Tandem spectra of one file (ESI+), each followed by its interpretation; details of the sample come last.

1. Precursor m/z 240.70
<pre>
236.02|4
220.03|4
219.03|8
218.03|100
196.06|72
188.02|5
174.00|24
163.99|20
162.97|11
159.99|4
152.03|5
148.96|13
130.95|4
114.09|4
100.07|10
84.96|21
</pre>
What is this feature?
Likely inorganic or metal-containing ion. A better scan would help confirm this. Retention 2.9 min.

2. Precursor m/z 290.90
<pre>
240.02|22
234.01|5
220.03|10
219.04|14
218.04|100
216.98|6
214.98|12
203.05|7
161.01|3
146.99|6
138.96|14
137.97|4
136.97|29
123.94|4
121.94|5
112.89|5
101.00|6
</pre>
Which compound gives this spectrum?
Likely inorganic or metal-containing ion. A better scan would help confirm this. Retention 2.8 min.

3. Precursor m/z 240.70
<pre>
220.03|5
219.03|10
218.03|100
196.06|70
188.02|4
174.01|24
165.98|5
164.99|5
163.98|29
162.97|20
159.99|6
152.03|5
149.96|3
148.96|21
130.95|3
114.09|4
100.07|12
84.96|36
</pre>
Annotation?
Likely inorganic or metal-containing ion. A better scan would help confirm this. Retention 2.9 min.

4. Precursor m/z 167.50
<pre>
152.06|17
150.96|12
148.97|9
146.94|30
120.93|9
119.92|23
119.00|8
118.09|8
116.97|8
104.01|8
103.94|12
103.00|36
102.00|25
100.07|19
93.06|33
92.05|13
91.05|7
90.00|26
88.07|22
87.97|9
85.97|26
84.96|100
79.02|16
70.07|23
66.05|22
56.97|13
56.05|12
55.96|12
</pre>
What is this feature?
Likely inorganic or metal-containing ion. A better scan would help confirm this. Retention 2.9 min.

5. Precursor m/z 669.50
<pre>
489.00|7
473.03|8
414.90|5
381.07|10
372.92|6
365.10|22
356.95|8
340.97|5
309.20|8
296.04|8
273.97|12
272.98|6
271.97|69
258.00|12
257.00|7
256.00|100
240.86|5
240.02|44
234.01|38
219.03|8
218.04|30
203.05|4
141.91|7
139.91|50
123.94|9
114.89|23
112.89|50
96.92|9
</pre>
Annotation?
Likely inorganic or metal-containing ion. Retention 2.8 min.

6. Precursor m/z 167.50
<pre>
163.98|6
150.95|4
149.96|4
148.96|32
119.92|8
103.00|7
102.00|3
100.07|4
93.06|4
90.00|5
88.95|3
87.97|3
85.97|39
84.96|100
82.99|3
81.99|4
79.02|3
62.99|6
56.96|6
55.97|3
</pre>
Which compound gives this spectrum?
Likely inorganic or metal-containing ion. Retention 2.8 min.

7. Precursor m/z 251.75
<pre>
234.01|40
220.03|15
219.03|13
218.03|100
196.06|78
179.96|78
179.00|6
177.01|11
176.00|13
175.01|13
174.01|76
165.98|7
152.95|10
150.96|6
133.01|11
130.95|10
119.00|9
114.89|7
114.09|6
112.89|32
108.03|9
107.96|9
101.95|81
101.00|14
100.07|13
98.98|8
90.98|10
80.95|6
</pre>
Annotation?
Likely inorganic or metal-containing ion. A better scan would help confirm this. Retention 2.8 min.

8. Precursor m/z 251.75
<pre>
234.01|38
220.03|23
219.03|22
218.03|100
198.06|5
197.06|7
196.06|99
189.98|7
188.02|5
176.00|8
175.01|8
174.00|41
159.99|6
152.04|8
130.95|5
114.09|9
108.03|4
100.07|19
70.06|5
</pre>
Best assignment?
Likely inorganic or metal-containing ion. A better scan would help confirm this. Retention 2.9 min.

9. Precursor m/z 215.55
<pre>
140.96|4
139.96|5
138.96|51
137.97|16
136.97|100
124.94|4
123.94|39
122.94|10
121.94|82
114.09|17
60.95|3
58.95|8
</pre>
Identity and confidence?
Likely inorganic or metal-containing ion. Retention 2.8 min.

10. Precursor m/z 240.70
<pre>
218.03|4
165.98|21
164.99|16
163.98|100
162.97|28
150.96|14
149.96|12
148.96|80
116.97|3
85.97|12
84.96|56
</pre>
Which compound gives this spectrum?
Likely inorganic or metal-containing ion. Retention 2.8 min.

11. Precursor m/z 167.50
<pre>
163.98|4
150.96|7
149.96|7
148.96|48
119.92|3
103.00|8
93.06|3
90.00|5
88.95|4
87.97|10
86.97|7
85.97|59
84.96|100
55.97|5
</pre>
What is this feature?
Likely inorganic or metal-containing ion. Retention 2.8 min.

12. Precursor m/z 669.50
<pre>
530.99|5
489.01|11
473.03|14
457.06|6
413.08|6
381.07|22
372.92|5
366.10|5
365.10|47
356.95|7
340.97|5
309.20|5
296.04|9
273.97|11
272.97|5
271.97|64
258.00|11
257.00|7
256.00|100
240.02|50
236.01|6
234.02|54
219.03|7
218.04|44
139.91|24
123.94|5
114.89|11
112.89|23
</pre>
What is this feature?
Likely inorganic or metal-containing ion. Retention 2.8 min.

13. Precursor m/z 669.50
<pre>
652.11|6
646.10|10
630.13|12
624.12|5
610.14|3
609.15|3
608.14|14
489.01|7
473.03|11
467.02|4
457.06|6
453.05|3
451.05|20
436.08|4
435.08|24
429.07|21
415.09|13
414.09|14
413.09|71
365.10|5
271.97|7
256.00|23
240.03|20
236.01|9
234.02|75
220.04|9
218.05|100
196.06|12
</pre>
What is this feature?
Likely inorganic or metal-containing ion. A better scan would help confirm this. Retention 2.9 min.

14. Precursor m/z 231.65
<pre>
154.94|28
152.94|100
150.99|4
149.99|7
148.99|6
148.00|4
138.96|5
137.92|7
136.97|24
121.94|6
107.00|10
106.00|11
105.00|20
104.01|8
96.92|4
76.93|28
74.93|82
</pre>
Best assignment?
Likely inorganic or metal-containing ion. Retention 2.8 min.

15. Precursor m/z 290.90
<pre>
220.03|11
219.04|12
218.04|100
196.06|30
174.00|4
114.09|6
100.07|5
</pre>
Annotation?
Likely inorganic or metal-containing ion. A better scan would help confirm this. Retention 2.9 min.

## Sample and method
Organism or sample type: Brachypodium distachyon
Mass spectrometer: TripleTOF 6600
Preparation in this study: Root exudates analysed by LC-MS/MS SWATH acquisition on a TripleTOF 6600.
Method: LC-MS/MS SWATH, TripleTOF 6600
Material: root exudate
Dataset: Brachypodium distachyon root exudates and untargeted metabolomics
